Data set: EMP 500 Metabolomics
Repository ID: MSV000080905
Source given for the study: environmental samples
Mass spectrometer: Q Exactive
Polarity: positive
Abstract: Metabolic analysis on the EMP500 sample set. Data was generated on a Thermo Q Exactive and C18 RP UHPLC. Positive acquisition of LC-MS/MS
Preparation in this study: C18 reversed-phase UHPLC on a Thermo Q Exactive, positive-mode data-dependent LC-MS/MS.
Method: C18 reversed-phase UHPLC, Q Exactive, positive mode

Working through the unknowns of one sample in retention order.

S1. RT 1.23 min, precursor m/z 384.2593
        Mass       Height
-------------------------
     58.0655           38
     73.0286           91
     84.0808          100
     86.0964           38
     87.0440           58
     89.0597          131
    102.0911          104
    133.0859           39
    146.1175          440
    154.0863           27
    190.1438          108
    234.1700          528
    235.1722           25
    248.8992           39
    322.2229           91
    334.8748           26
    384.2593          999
Ion formula probably C17H38NO8+. Confidence 0.51.

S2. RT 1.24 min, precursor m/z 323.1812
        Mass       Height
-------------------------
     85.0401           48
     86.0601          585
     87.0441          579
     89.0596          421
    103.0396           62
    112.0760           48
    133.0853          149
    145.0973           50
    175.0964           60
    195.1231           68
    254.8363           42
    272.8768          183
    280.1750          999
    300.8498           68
Precursor loses HNCO to 280.1750. Small ions: 103.0396 C4H7O3+, 89.0596 C4H9O2+, 87.0441 C4H7O2+, 86.0601 C4H8NO+. Possible markers: 89.0596 (polyethylene glycol unit). Formula candidates: C13H27N2O7+ 0.65. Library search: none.

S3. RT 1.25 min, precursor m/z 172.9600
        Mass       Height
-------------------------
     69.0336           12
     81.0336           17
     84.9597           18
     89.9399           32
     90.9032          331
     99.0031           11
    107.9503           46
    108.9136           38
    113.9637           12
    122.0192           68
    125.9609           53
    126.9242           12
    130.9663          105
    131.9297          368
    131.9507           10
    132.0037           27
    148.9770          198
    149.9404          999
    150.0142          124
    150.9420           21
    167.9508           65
Reads as inorganic or metal-containing ion. Confidence 0.80.

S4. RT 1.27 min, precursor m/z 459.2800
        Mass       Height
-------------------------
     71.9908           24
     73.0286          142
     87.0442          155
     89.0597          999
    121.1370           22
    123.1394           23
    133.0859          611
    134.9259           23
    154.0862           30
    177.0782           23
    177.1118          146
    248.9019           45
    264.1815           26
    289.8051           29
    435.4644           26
Tentatively decaethylene glycol, OCCOCCOCCOCCOCCOCCOCCOCCOCCOCCO (C20H42O11, [M+H]+). Confidence 0.66.
Candidates for C20H42O11 [M+H]+, with the chance of each: decaethylene glycol, OCCOCCOCCOCCOCCOCCOCCOCCOCCOCCO: 66%; something else: 34%

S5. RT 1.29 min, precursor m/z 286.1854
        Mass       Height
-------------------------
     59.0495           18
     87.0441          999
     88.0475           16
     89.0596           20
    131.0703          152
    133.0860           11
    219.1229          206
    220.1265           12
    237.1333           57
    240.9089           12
Ion C11H28NO7+, likely [M+NH4]+ of C11H24O7; structure open. Confidence 0.71.
Candidates for C11H24O7 [M+NH4]+, with the chance of each: COC(O)COCCOCCOCCOCCO: 15%; something else: 85%

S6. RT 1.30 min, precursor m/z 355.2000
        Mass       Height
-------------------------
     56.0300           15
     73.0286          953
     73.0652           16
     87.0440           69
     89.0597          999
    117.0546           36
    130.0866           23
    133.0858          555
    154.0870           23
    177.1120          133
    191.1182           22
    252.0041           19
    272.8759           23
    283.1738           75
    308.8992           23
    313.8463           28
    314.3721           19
Small ions: 89.0597 C4H9O2+, 87.0440 C4H7O2+, 73.0286 C3H5O2+. Possible markers: 89.0597 (polyethylene glycol unit). No confident formula. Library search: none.

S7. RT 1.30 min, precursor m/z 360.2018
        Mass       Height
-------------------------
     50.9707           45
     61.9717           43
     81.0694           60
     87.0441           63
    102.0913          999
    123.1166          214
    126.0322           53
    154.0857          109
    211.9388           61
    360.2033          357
Ion C17H30NO7+, likely [M+H]+ of C17H29NO7; structure open. Confidence 0.88.
Candidates for C17H29NO7 [M+H]+, with the chance of each: CC1(C)CC(OC(=O)CC(CC(=O)O)C(=O)O)CC(C)(C)N1CCO (in silico): 13%; something else: 87%

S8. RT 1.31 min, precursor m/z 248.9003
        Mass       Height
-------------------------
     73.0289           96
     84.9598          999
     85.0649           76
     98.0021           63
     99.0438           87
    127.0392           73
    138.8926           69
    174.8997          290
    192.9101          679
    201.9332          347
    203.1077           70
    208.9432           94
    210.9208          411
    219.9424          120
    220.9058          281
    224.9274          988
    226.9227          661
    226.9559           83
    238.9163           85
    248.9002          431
Reads as inorganic or metal-containing ion. Confidence 0.80.
